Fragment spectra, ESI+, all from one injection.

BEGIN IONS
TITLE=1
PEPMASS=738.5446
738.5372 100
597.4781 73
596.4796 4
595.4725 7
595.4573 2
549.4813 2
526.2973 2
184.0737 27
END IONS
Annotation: Formula candidates: C40H77NNaO9+, score 0.26. It comes off at 5.6 min.

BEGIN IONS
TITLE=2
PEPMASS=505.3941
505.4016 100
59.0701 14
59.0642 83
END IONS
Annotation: Reads as siloxane background ion. This scan alone may not settle the call. It comes off at 5.7 min.

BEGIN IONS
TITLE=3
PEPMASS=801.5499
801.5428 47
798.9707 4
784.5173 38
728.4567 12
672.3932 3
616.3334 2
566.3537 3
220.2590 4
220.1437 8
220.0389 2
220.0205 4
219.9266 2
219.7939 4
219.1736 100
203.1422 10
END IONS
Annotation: [M+NH4]+ of C48H69N3O6; best candidate, uncertain: Irganox 3114, CC(C)(C)c1cc(Cn2c(=O)n(Cc3cc(C(C)(C)C)c(O)c(C(C)(C)C)c3)c(=O)n(Cc3cc(C(C)(C)C)c(O)c(C(C)(C)C)c3)c2=O)cc(C(C)(C)C)c1O. It comes off at 5.7 min.
Fragment ions: 801.5428: C48H73N4O6+ precursor; 220.1437: C12H18N3O+; 219.1736: C15H23O+; 203.1422: C14H19O+
Chance of each structure for C48H69N3O6 [M+NH4]+: 0.66 Irganox 3114, CC(C)(C)c1cc(Cn2c(=O)n(Cc3cc(C(C)(C)C)c(O)c(C(C)(C)C)c3)c(=O)n(Cc3cc(C(C)(C)C)c(O)c(C(C)(C)C)c3)c2=O)cc(C(C)(C)C)c1O; 0.34 none of these

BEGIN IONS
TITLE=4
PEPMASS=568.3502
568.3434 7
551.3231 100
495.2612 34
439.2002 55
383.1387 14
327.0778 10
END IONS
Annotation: Formula candidates: C36H46N3O3+, score 0.36. It comes off at 5.7 min.

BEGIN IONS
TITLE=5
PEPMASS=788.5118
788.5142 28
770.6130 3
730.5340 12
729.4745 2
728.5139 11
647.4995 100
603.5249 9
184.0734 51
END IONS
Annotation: The ion is C45H75NO8P+. It comes off at 5.9 min.

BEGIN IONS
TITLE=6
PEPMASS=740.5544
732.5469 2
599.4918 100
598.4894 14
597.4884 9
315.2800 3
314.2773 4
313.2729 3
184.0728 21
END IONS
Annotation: Formula candidates: C42H79NO7P+, score 0.73. Top candidate: [M+H]+ of C42H78NO7P. It comes off at 6.0 min.

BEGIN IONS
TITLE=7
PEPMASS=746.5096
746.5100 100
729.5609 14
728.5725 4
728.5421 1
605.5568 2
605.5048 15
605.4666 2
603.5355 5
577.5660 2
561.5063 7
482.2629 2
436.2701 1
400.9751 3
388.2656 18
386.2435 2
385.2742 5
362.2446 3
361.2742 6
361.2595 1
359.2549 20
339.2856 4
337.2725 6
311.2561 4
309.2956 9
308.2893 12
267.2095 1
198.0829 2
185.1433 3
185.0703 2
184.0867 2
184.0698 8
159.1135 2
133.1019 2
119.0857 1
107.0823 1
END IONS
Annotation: Ion formula probably C43H73NO7P+. It comes off at 6.0 min.

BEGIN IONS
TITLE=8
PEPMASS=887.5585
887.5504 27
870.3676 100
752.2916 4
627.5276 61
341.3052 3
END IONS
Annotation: The ion is C47H84O13P+. Some main peaks are unassigned, so the spectrum may be mixed. It comes off at 6.1 min.

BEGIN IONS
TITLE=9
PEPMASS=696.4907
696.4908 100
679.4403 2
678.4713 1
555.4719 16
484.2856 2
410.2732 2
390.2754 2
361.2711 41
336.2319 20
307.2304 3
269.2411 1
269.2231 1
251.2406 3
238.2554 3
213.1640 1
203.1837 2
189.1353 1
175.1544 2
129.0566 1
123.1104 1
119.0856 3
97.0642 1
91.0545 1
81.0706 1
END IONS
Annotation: A weak lead: PE O-34:5, C39H70NO7P, [M+H]+. It comes off at 6.1 min.
Fragment ions: 696.4908: C39H71NO7P+ precursor; 361.2711: C23H37O3+; 336.2319: C23H30NO+; 119.0856: C9H11+

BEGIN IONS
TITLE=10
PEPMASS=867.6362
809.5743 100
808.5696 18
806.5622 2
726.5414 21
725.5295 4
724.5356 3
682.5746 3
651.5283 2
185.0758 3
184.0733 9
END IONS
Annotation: Ion formula probably C50H89N2NaO6P+. It comes off at 6.1 min.

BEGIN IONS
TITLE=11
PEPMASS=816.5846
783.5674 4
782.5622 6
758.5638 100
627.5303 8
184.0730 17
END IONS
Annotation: A weak lead: PC O-40:8, C48H82NO7P, [M+H]+. This scan alone may not settle the call. It comes off at 6.2 min.
Fragment ions: 758.5638: C46H79O6P+•; 627.5303: C41H71O4+; 184.0730: C5H15NO4P+

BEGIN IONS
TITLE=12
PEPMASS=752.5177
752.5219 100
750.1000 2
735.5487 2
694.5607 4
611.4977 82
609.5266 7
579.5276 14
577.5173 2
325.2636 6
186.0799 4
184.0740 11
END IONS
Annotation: The ion is C42H75NO8P+. It comes off at 6.3 min.

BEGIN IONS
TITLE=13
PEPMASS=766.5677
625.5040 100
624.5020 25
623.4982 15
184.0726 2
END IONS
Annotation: Ion formula probably C44H81NO7P+. It comes off at 6.3 min.

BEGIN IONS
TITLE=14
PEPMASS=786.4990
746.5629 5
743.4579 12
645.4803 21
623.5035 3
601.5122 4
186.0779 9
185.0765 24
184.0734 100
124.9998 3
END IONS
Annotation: Ion formula probably C43H74NNaO8P+. This scan alone may not settle the call. It comes off at 6.3 min.
Fragment ions: 743.4579: C41H69NaO8P+ (C2H5N lost)

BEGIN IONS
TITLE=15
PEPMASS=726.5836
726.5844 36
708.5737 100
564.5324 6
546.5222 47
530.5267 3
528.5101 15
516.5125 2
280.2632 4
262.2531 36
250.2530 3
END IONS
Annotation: Probably HexCer 36:2;O2, C42H79NO8, as [M+H]+. It comes off at 6.3 min.
Fragment ions: 726.5844: C42H80NO8+ precursor; 708.5737: C42H78NO7+ (H2O lost); 564.5324: C36H70NO3+; 546.5222: C36H68NO2+; 262.2531: C18H32N+

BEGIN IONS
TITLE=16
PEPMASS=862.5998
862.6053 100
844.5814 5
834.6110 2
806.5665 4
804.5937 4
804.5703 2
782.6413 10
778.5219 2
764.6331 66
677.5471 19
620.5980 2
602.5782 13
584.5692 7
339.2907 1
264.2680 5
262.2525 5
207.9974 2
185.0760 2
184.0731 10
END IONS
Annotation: The ion is C46H88NO11S+. It comes off at 6.4 min.

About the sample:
Method: positive ion mode
Run type: pooled QC
Data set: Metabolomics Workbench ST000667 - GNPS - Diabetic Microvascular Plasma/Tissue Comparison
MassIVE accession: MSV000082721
